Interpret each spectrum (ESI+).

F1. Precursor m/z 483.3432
strong (>30%): 190.1231 [C12H16NO+] 262.1078 [C14H16NO4+]
medium (5-30%): 160.1123 [C11H14N+] 163.1121 [C11H15O+] 188.1076 [C12H14NO+] 191.1268 234.1126 [C13H16NO3+] 236.1288 [C13H18NO3+] 252.1243 [C13H18NO4+] 280.1195
weak (<5%): 89.0596 121.0650 133.1013 173.0967 263.1116
Annotation: Best ion formula, uncertain: C26H47N2O6+. This ion alone may not settle the call. Observed at 427 s.

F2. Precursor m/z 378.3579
strong (>30%): 89.0598 133.0864
medium (5-30%): 51.0378 70.0637 87.0442 [C4H7O2+] 89.0847 97.0649 [C6H9O+] 99.0443 [C5H7O2+] 119.0166 120.9955 132.8209 151.0965 [C6H15O4+] 195.1235 331.9936 368.7911
Annotation: Tentatively 2-[2-(2-pentadecoxyethoxy)ethoxy]ethanol, CCCCCCCCCCCCCCCOCCOCCOCCO or a related isomer (C21H44O4, [M+NH4]+). A better scan would help confirm this. Observed at 407 s.
Ranked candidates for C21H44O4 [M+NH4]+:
0.59 2-[2-(2-pentadecoxyethoxy)ethoxy]ethanol, CCCCCCCCCCCCCCCOCCOCCOCCO
0.41 not listed

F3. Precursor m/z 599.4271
strong (>30%): 169.0499 [C8H9O4+] 230.1180 [C14H16NO2+] 232.1336 [C14H18NO2+] 276.1230 [C15H18NO4+] 304.1186 [C16H18NO5+] 322.1287 [C16H20NO6+]
medium (5-30%): 202.1219 204.1392 [C13H18NO+] 233.1369 248.1284 [C14H18NO3+] 258.1126 [C15H16NO3+] 260.1291 [C15H18NO3+] 277.1284 278.1388 [C15H20NO4+] 294.1336 [C15H20NO5+] 302.1007 323.1345
weak (<5%): 108.9512 114.0915 153.8703 186.8375
Annotation: Best ion formula, uncertain: C32H59N2O8+. This ion alone may not settle the call. Observed at 450 s.

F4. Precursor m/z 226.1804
strong (>30%): 81.0701 [C6H9+] 90.9767 95.0857 [C7H11+] 107.0857 [C8H11+] 173.1329 [C13H17+]
medium (5-30%): 67.0546 [C5H7+] 69.0703 [C5H9+] 79.0545 [C6H7+] 83.0857 [C6H11+] 93.0701 [C7H9+] 97.0649 [C6H9O+] 97.1013 [C7H13+] 109.0650 [C7H9O+] 109.1014 [C8H13+] 111.0807 [C7H11O+] 114.9564 117.9801 121.1012 [C9H13+] 123.0806 [C8H11O+] 131.0858 [C10H11+] 135.1173 [C10H15+] 149.1326 [C11H17+] 161.9697 163.1486 [C12H19+] 180.1747 [C12H22N+] 191.1439 [C13H19O+] 209.1550 [C13H21O2+] 226.1807 [C13H24NO2+ (precursor)]
Annotation: Composition C13H24NO2+; not identified further. A better scan would help confirm this. Observed at 441 s.

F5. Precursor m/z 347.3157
strong (>30%): 89.0598 151.0969 [C6H15O4+]
medium (5-30%): 95.0858 [C7H11+] 97.0649 [C6H9O+] 99.0442 [C5H7O2+] 101.0596 [C5H9O2+] 107.0704 [C4H11O3+] 113.0600 [C6H9O2+] 123.0804 [C8H11O+] 169.0862
weak (<5%): 55.0548 58.8926 85.0651 86.8828 93.0702 109.0803 133.0862 165.0905 194.7762 278.1418
Annotation: Tentatively 2-[2-(2-tetradecoxyethoxy)ethoxy]ethanol, CCCCCCCCCCCCCCOCCOCCOCCO or a related isomer (C20H42O4, [M+H]+). Observed at 429 s.
Ranked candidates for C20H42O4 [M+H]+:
0.55 2-[2-(2-tetradecoxyethoxy)ethoxy]ethanol, CCCCCCCCCCCCCCOCCOCCOCCO
0.45 not listed

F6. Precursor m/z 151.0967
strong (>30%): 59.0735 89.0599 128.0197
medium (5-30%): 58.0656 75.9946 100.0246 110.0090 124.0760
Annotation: [M+H]+ of C6H14O4, probably Triethylene glycol, OCCOCCOCCO. Observed at 429 s.

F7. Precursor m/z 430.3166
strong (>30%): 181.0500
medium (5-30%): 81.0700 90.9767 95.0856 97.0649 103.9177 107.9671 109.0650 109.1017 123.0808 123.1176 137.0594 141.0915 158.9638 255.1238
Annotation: Fragments with one fitting formula: 141.0915 C8H13O2+, 123.1176 C9H15+, 123.0808 C8H11O+, 109.1017 C8H13+, 109.0650 C7H9O+, 97.0649 C6H9O+, 95.0856 C7H11+, 81.0700 C6H9+. Observed at 422 s.

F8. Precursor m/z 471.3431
strong (>30%): 178.1229 [C11H16NO+] 250.1077 [C13H16NO4+]
medium (5-30%): 149.0963 [C10H13O+] 176.1075 [C11H14NO+] 222.1127 [C12H16NO3+] 251.1108 268.1185
weak (<5%): 151.1120 179.1261 204.1025 224.1288 240.1229 [C12H18NO4+]
Annotation: Best ion formula, uncertain: C25H47N2O6+. This ion alone may not settle the call. Observed at 417 s.

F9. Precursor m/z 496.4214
strong (>30%): 89.0598 133.0863
medium (5-30%): 177.1129 283.1746
weak (<5%): 91.8909 95.0857 [C7H11+] 97.0648 120.9958 239.1491
Annotation: C26H58NO7+; most likely C26H54O7 as [M+NH4]+. No structure assigned. Observed at 426 s.
Ranked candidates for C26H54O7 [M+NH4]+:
0.30 3,6,9,12,15,18-Hexaoxadotriacontan-1-ol, CCCCCCCCCCCCCCOCCOCCOCCOCCOCCOCCO
0.07 CCCCCCCCCCCCC(C)OCCOCCOCCOCCOCCOCCO (in silico)
0.63 not listed

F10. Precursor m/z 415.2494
strong (>30%): 119.0859 [C9H11+] 175.0403 415.2487 [C20H40NaO5S+ (precursor)]
medium (5-30%): 101.0603 [C5H9O2+] 127.0733 [C5H12NaO2+] 135.0804 [C9H11O+] 263.1992 [C15H28NaO2+] 329.1744 399.4330
weak (<5%): 65.8978 330.7568
Annotation: Best ion formula, uncertain: C20H40NaO5S+. Observed at 411 s.

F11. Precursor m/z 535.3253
strong (>30%): 535.3242 [C28H48NaO8+ (precursor)]
medium (5-30%): 95.0855 [C7H11+] 97.0650 [C6H9O+] 123.0804 [C8H11O+] 346.3749 386.3676 478.9311 479.2625 [C24H40NaO8+] 480.2698 [C24H41NaO8+•]
weak (<5%): 66.9509 109.1014 [C8H13+] 283.7738
Annotation: Best ion formula, uncertain: C28H48NaO8+. A better scan would help confirm this. Observed at 455 s.

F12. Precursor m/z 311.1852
strong (>30%): 109.0651 [C7H9O+] 181.0500 [C9H9O4+]
medium (5-30%): 79.0544 [C6H7+] 81.0701 [C6H9+] 90.9768 97.0650 [C6H9O+] 107.9669 123.0420 125.0602 [C7H9O2+] 137.0598 [C8H9O2+] 153.0551 [C8H9O3+] 155.0700 [C8H11O3+] 171.0657 [C8H11O4+] 179.0686 181.0837 184.8891 237.1100
weak (<5%): 57.0703 69.0701 83.0857 91.8921 99.0443 109.1014 [C8H13+] 110.0682 123.0809 [C8H11O+] 158.9644 182.0540 311.1854 [C17H27O5+ (precursor)]
Annotation: C17H27O5+; most likely C17H26O5 as [M+H]+. No structure assigned. Observed at 423 s.
Ranked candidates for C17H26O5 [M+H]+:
0.11 CC(C)COC(=O)C1=C(C(=O)OCC(C)C)C2(C)CCC1O2
0.05 dibutyl 3-oxatricyclo[3.2.1.02,4]octane-6,7-dicarboxylate, CCCCOC(=O)C1C2CC(C3OC23)C1C(=O)OCCCC
0.84 not listed

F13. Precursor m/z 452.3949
strong (>30%): 89.0599 133.0863
medium (5-30%): 151.0967 [C6H15O4+] 177.1126 195.1236 [C8H19O5+] 239.1493 [C10H23O6+]
weak (<5%): 57.0704 71.0860 90.0630 107.0710 134.0899
Annotation: Likely CCCCCCCCCCCCCCOCCOCCOCCOCCOCCO or a close isomer (C24H50O6, [M+NH4]+). Observed at 426 s.
Ranked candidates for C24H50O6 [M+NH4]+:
0.74 CCCCCCCCCCCCCCOCCOCCOCCOCCOCCO
0.26 not listed

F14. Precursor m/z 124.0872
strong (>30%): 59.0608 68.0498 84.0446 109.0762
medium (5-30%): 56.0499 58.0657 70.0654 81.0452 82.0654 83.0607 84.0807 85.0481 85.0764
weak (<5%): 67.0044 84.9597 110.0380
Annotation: Composition C6H10N3+; not identified further. Observed at 450 s.

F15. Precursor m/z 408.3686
strong (>30%): 89.0599 133.0863 195.1234 [C8H19O5+]
medium (5-30%): 107.0705 [C4H11O3+] 151.0967 [C6H15O4+] 177.1124
weak (<5%): 57.0705 90.0633 196.1269
Annotation: Tentatively 2-[2-[2-(2-tetradecoxyethoxy)ethoxy]ethoxy]ethanol, CCCCCCCCCCCCCCOCCOCCOCCOCCO or a related isomer (C22H46O5, [M+NH4]+). Observed at 428 s.
Ranked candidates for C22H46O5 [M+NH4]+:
0.65 2-[2-[2-(2-tetradecoxyethoxy)ethoxy]ethoxy]ethanol, CCCCCCCCCCCCCCOCCOCCOCCOCCO
0.35 not listed

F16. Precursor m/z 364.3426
strong (>30%): 89.0599 151.0968 [C6H15O4+]
medium (5-30%): 107.0704 [C4H11O3+] 133.0863
weak (<5%): 57.0704 71.0858 90.0633 97.0648 101.0601 123.0805 152.1002
Annotation: Tentatively 2-[2-(2-tetradecoxyethoxy)ethoxy]ethanol, CCCCCCCCCCCCCCOCCOCCOCCO or a related isomer (C20H42O4, [M+NH4]+). Observed at 428 s.
Ranked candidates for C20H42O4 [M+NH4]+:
0.59 2-[2-(2-tetradecoxyethoxy)ethoxy]ethanol, CCCCCCCCCCCCCCOCCOCCOCCO
0.41 not listed

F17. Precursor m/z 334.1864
strong (>30%): 97.0650 [C6H9O+] 99.0441 [C5H7O2+] 101.0599 [C5H9O2+] 113.0599 [C6H9O2+] 115.0758 [C6H11O2+]
medium (5-30%): 55.0547 [C4H7+] 59.0496 [C3H7O+] 69.0702 [C5H9+] 71.0496 [C4H7O+] 83.0857 [C6H11+] 85.0286 [C4H5O2+] 93.0702 [C7H9+] 95.0493 [C6H7O+] 95.0857 [C7H11+] 107.9672 109.0652 [C7H9O+] 111.0444 [C6H7O2+] 111.0806 [C7H11O+] 121.0650 [C8H9O+] 123.0804 [C8H11O+] 125.0602 [C7H9O2+] 127.0763 [C7H11O2+] 131.0708 [C6H11O3+] 137.0966 [C9H13O+] 139.0754 [C8H11O2+] 149.0594 [C9H9O2+] 150.0632 169.0860 [C9H13O3+]
Annotation: C15H28NO7+; most likely C15H24O7 as [M+NH4]+. No structure assigned. Observed at 446 s.
Ranked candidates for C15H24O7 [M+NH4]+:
0.11 CC1(C)OCC(C2OC(C)(C)OC2C2OC(C)(C)OC2=O)O1
0.89 not listed

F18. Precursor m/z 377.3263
strong (>30%): 89.0599 133.0863
medium (5-30%): 97.0653 [C6H9O+] 99.0440 [C5H7O2+] 102.9850 107.0707 [C4H11O3+] 119.0165 120.9957 123.0802 [C8H11O+] 151.0967 [C6H15O4+] 195.1237 [C8H19O5+]
weak (<5%): 54.0057 58.9299 59.0496 71.0858 87.0444 177.1119 185.9193 226.1232
Annotation: Tentatively 2-[2-[2-(2-tridecoxyethoxy)ethoxy]ethoxy]ethanol, CCCCCCCCCCCCCOCCOCCOCCOCCO or a related isomer (C21H44O5, [M+H]+). Observed at 407 s.
Ranked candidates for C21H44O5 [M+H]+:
0.42 2-[2-[2-(2-tridecoxyethoxy)ethoxy]ethoxy]ethanol, CCCCCCCCCCCCCOCCOCCOCCOCCO
0.58 not listed

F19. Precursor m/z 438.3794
strong (>30%): 89.0598 133.0863
medium (5-30%): 120.9957 151.0967 [C6H15O4+] 177.1127 239.1489 [C10H23O6+]
weak (<5%): 57.0704 [C4H9+] 71.0858 [C5H11+] 87.0442 90.0633 97.0648 99.0440 134.0897 175.0429 185.9416 195.1234 [C8H19O5+]
Annotation: C23H52NO6+; most likely C23H48O6 as [M+NH4]+. No structure assigned. Observed at 409 s.
Ranked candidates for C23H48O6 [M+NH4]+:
0.13 2-[2-[2-[2-(2-tridecoxyethoxy)ethoxy]ethoxy]ethoxy]ethanol, CCCCCCCCCCCCCOCCOCCOCCOCCOCCO
0.08 CCCCCCCCCCCC(C)OCCOCCOCCOCCOCCO (in silico)
0.03 CCCCCCCC(CCCCC)OCCOCCOCCOCCOCCO
0.76 not listed

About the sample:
Species: Homo sapiens
Acquired on: Q Exactive
Run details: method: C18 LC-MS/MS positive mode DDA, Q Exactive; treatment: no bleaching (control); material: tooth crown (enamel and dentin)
Project: phase 3 300 human teeth samples
